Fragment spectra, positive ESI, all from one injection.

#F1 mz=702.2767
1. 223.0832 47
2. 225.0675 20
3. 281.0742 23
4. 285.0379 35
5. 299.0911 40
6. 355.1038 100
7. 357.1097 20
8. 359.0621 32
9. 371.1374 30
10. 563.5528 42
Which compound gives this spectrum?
Reads as siloxane background ion. A better scan would help confirm this. Confidence 0.77. Elutes at 11.9 min.

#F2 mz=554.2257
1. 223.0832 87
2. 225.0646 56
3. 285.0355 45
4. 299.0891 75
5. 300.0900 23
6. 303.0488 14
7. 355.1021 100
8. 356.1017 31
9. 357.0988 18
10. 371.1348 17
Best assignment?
Ranked ion formulas (unconfirmed): C26H36NO12+ (97% of fragment height). Elutes at 12.0 min.

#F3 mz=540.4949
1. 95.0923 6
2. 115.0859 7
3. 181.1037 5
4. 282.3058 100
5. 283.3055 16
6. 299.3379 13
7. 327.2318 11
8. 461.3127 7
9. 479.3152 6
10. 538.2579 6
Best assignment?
Tentative composition C33H66NO4+. A better scan would help confirm this. Some main peaks are unassigned, so the spectrum may be mixed. Elutes at 12.4 min.

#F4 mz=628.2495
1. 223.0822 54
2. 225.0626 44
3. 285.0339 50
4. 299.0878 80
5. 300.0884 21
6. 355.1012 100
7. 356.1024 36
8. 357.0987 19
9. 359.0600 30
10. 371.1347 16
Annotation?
Reads as siloxane background ion. A better scan would help confirm this. Confidence 0.93. Elutes at 12.4 min.

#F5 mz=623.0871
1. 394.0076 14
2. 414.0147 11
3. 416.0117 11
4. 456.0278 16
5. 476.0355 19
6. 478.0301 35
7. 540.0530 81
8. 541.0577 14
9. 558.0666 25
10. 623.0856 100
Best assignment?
Ranked ion formulas (unconfirmed): C18H29N2O18P2+ (100% of fragment height). Elutes at 12.7 min.

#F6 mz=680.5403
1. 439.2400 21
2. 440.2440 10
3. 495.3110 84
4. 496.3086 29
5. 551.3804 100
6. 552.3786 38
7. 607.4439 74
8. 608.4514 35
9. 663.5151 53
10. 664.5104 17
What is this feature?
Losses from the precursor: NH3 to 663.5151. Ranked ion formulas (unconfirmed): C47H70NO2+ (68% of fragment height). Elutes at 12.7 min.

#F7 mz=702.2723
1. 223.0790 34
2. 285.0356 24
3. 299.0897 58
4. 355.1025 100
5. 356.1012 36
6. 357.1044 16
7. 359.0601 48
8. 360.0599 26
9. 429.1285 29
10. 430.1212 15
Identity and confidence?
Reads as siloxane background ion. A better scan would help confirm this. Confidence 0.84. Elutes at 12.8 min.

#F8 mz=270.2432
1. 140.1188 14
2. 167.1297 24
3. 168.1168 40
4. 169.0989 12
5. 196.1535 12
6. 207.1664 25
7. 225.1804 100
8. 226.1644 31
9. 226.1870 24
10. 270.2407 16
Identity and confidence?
Tentative composition C16H32NO2+. Some main peaks are unassigned, so the spectrum may be mixed. Elutes at 12.8 min.

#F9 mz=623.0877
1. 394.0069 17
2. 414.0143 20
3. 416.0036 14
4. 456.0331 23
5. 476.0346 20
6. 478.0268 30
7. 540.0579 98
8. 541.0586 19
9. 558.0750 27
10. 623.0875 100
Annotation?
Ranked ion formulas (unconfirmed): C18H29N2O18P2+ (97% of fragment height). Elutes at 13.2 min.

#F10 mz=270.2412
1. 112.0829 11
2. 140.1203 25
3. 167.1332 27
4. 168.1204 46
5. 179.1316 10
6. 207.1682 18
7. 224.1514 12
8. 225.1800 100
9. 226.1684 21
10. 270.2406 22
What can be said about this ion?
Tentative composition C16H32NO2+. A better scan would help confirm this. Some main peaks are unassigned, so the spectrum may be mixed. Elutes at 13.3 min.

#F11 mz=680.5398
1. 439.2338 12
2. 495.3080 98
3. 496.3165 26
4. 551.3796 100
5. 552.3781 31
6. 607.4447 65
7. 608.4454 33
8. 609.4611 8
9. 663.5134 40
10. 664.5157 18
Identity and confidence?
Losses from the precursor: NH3 to 663.5134. Ranked ion formulas (unconfirmed): C47H70NO2+ (75% of fragment height). Elutes at 13.4 min.

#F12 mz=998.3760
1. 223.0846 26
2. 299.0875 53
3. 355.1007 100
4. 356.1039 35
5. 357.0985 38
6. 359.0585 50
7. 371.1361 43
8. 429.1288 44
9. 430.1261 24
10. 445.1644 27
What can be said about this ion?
Reads as siloxane background ion. A better scan would help confirm this. Confidence 0.77. Elutes at 13.5 min.

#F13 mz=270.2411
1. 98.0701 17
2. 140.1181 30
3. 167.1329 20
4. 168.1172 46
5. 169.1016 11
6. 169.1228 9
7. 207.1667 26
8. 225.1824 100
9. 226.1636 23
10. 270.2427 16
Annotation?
Tentative composition C16H32NO2+. A better scan would help confirm this. Elutes at 13.8 min.

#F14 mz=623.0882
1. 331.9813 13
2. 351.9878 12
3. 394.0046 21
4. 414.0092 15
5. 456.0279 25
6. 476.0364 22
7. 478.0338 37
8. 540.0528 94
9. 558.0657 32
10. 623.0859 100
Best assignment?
Ranked ion formulas (unconfirmed): C18H29N2O18P2+ (100% of fragment height). Elutes at 14.3 min.

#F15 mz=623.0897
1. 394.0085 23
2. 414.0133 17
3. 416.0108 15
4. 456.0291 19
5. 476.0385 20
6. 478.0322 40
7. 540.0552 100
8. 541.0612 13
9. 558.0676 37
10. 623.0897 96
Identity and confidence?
Ranked ion formulas (unconfirmed): C18H29N2O18P2+ (100% of fragment height). Elutes at 15.7 min.

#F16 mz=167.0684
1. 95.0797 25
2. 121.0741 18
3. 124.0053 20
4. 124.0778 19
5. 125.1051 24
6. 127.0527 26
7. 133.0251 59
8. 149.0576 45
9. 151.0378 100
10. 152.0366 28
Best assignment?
Losses from the precursor: H2O to 149.0576. Ranked ion formulas (unconfirmed): C7H12NaO3+ (39% of fragment height). Elutes at 18.5 min.

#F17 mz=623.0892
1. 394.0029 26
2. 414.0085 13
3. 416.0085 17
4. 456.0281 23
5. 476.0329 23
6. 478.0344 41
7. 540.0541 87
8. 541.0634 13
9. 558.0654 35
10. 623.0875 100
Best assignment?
Ranked ion formulas (unconfirmed): C18H29N2O18P2+ (100% of fragment height). Elutes at 19.8 min.

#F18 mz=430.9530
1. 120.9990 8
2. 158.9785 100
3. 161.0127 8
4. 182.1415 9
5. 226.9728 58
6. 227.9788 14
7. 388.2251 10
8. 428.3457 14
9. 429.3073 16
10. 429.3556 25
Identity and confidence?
Reads as inorganic or metal-containing ion. A better scan would help confirm this. Confidence 0.76. Elutes at 20.2 min.

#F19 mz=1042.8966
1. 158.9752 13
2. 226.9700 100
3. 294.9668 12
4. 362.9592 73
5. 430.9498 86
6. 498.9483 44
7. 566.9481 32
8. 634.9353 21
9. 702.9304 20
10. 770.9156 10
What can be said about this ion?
Tentative composition C63H121NNaO8+. Another ion of the same compound would help confirm this. Some main peaks are unassigned, so the spectrum may be mixed. Elutes at 20.3 min.

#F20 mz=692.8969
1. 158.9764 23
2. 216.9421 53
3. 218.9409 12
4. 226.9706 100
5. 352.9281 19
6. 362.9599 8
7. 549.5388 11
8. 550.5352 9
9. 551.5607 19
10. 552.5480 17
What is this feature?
Reads as inorganic or metal-containing ion. A better scan would help confirm this. Confidence 0.73. Elutes at 20.4 min.

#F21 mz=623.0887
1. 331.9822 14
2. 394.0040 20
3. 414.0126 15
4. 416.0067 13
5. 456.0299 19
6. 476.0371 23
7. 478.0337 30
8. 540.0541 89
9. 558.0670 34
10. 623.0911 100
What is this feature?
Ranked ion formulas (unconfirmed): C18H29N2O18P2+ (100% of fragment height). Elutes at 20.6 min.

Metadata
Source given for the study: Colostethus panamansis
MS platform: maXis
Medium: R2A broth
Setting: dorsal skin
Extract: ethyl acetate
Dataset: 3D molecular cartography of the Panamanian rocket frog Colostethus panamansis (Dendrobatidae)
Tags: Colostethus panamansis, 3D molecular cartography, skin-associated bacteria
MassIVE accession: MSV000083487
